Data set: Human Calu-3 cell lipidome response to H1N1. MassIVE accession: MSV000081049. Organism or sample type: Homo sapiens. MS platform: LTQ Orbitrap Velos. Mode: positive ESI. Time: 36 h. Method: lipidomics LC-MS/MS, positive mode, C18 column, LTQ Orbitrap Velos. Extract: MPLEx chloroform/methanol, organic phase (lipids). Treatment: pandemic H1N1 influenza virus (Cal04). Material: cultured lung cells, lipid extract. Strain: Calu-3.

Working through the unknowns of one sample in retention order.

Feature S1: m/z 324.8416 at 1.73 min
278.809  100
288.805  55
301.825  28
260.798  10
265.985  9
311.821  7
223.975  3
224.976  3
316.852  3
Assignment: Reads as inorganic or metal-containing ion.

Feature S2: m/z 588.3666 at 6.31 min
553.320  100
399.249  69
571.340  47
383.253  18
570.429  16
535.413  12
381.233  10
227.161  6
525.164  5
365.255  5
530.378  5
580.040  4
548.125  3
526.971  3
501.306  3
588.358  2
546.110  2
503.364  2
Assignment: Mass differences fit NH3 to 571.340. Formula candidates: C29H54N3O7S+, score 0.09. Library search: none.

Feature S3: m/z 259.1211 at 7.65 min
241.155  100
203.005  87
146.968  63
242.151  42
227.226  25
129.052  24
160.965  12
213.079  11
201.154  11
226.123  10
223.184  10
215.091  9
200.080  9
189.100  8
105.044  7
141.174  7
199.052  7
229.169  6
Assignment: Mass differences fit C2H6O to 213.079. Small ions: 105.044 C6H5N2+. Formula: undetermined. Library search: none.

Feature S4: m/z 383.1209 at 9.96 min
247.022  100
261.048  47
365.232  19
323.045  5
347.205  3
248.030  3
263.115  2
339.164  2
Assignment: Formula candidates: C16H23N4O3S2+, score 0.12. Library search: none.

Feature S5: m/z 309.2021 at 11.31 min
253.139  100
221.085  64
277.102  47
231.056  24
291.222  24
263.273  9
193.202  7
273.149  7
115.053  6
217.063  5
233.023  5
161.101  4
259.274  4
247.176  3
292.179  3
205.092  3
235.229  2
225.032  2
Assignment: Mass differences fit C4H8 to 253.139. Formula: undetermined. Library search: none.

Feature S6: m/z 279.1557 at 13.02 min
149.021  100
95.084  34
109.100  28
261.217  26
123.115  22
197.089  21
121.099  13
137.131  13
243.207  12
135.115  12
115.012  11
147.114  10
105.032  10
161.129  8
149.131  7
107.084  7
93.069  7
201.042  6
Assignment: Mass differences fit C5H8O4 to 147.114. Formula: undetermined. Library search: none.

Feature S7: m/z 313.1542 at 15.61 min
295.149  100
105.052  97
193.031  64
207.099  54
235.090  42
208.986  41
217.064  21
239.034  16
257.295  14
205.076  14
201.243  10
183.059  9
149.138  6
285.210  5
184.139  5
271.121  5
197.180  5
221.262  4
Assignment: Tentative composition C18H21N2O3+. Much of the strong signal is not assigned to this ion.

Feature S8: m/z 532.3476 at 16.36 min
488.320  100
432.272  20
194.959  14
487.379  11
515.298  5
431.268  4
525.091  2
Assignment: Formula candidates: C27H50NO9+, score 0.23. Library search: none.

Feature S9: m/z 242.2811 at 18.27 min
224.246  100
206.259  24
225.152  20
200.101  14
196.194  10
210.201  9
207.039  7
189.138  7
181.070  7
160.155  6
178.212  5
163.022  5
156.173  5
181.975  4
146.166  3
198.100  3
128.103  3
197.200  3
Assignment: Mass differences fit 2 H2O to 206.259. Formula: undetermined. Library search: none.

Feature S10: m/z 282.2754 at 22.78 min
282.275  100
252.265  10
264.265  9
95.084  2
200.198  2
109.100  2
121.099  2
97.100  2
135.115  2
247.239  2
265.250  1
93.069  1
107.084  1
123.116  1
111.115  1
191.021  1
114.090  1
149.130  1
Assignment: Mass differences fit NH3 to 265.250, H2O to 264.265, CH2O to 252.265, H2O + NH3 to 247.239. Formula: undetermined. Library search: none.

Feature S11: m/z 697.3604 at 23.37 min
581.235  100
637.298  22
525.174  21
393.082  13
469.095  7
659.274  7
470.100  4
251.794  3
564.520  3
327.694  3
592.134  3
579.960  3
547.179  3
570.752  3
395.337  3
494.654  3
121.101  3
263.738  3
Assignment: Formula candidates: C39H53O11+, score 0.16. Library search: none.

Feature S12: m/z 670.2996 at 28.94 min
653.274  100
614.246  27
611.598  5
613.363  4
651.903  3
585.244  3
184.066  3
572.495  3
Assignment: Mass differences fit NH3 to 653.274. Formula candidates: C37H45NNaO9+, score 0.81. If right, neutral C37H45NO9, [M+Na]+. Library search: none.

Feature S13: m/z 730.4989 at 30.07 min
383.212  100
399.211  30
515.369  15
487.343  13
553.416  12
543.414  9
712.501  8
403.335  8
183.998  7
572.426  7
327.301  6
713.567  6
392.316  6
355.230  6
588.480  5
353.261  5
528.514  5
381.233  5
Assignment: Formula candidates: C37H74NNaO9P+, score 0.23. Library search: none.

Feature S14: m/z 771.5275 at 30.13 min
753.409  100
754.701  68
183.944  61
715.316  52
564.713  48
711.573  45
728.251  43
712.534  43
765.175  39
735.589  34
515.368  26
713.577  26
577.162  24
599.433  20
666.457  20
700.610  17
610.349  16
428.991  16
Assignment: Tentative composition C41H76N2O9P+. This scan alone may not settle the call. Much of the strong signal is not assigned to this ion.

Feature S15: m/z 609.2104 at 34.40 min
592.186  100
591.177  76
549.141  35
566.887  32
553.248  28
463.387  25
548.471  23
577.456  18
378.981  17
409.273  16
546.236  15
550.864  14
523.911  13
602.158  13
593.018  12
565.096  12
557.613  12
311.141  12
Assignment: Formula candidates: C31H34ClN4O7+, score 0.11. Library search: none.

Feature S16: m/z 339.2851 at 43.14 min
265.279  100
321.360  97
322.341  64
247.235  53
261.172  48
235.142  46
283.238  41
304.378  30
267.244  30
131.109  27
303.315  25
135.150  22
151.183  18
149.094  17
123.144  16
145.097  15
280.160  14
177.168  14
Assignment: Formula: undetermined. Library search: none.

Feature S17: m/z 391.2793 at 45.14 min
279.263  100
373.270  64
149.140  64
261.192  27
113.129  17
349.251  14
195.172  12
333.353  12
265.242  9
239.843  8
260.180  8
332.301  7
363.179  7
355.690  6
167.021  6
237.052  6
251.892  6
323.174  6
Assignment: Mass differences fit H2O to 373.270. Small ions: 149.140 C5H17N4O+. Formula: undetermined. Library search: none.

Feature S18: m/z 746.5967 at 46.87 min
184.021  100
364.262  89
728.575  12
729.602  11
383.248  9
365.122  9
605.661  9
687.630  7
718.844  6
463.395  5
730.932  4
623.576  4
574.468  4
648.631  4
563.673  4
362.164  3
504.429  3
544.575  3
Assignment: Formula candidates: C42H86NO5P2+, score 0.09. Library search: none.

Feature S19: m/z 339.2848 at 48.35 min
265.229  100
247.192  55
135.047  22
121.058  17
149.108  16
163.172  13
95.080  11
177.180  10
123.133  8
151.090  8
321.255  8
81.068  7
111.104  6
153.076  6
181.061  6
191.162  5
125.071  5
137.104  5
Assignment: Small ions: 125.071 C6H9N2O+. Formula: undetermined. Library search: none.

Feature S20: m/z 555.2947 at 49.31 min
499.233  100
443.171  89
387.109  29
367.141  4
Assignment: Mass differences fit C4H8 to 499.233. Formula candidates: C32H43O8+, score 0.75. Under C32H43O8+: fragments: 499.233 C28H35O8+, 443.171 C24H27O8+, 387.109 C20H19O8+. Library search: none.

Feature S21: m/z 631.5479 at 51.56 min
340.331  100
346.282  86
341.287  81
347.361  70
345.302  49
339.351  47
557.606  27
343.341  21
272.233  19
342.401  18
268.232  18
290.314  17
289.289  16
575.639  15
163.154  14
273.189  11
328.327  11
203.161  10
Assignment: Small ions: 163.154 C6H19N4O+. Formula: undetermined. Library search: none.

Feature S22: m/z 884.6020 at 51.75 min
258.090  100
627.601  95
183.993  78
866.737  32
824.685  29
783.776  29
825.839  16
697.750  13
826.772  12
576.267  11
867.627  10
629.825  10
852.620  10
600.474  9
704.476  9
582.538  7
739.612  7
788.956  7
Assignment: Tentative composition C48H87NO11P+. This scan alone may not settle the call.

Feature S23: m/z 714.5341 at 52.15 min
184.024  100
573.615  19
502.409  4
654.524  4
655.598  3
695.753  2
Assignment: Formula candidates: C43H72NO7+, score 0.08. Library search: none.

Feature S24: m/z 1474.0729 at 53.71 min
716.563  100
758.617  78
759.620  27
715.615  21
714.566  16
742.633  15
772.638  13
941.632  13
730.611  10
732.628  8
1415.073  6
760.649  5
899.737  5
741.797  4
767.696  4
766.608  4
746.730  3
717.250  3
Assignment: Tentative composition C80H156NaO17P2+. Much of the strong signal is not assigned to this ion.

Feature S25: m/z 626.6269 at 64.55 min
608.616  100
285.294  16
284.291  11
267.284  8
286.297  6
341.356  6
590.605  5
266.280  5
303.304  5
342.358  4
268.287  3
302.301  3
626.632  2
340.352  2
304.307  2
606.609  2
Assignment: Mass differences fit H2O to 608.616. Formula candidates: C43H80NO+, score 0.24. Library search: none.
